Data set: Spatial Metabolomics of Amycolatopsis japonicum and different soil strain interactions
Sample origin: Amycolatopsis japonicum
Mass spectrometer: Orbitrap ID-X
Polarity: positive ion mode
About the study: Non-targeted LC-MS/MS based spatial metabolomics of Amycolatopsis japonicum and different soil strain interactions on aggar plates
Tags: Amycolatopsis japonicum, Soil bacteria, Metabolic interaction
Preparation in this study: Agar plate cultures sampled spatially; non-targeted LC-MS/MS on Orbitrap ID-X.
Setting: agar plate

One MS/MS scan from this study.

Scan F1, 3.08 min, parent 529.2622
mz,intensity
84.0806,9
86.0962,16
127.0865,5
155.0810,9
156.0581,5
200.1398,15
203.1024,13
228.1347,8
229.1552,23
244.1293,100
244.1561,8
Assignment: Best ion formula, uncertain: C22H37N6O9+. This ion alone may not settle the call. Estimated probability 0.56.
Peak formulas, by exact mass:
- 84.0806: C5H10N+
- 86.0962: C5H12N+
- 127.0865: C6H11N2O+
- 155.0810: C7H11N2O2+
- 200.1398: C9H18N3O2+
- 203.1024: C8H15N2O4+
- 228.1347: C10H18N3O3+
- 229.1552: C11H21N2O3+
- 244.1293: C10H18N3O4+
- 244.1561: C13H18N5+
